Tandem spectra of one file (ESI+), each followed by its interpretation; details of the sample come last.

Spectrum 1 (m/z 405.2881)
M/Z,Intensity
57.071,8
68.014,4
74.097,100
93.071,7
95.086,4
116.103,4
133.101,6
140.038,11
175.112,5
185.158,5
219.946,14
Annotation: Low-mass fragments fit 133.101 C10H13+, 74.097 C4H12N+. No formula scored well. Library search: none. Elutes at 10.2 min.

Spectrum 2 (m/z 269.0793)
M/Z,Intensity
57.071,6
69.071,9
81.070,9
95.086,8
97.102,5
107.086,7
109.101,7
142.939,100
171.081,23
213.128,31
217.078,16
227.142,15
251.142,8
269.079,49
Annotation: Low-mass fragments fit 109.101 C8H13+, 107.086 C8H11+, 97.102 C7H13+, 95.086 C7H11+, 81.070 C6H9+, 69.071 C5H9+. No formula scored well. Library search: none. Elutes at 10.4 min.

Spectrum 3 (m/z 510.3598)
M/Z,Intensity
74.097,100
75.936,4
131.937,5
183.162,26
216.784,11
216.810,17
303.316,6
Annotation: Low-mass fragments fit 74.097 C4H12N+. Ranked ion formulas (unconfirmed): C29H52NO4S+ (score 0.17, explains 52%). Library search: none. Elutes at 11.3 min.

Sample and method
Source given for the study: environmental samples
MS platform: Q Exactive HF
Preparation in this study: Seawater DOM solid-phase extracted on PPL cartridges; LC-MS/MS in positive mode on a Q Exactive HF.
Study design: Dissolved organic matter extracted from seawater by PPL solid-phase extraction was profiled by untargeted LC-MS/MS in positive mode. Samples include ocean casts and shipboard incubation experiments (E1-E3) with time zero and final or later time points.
Run details: method: LC-MS/MS positive mode, Q Exactive HF; extract: PPL solid-phase extraction; material: seawater dissolved organic matter; setting: incubation experiment E2
Project: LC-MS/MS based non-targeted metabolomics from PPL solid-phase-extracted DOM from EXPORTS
Keywords: DOM, LC-MS/MS
Accession: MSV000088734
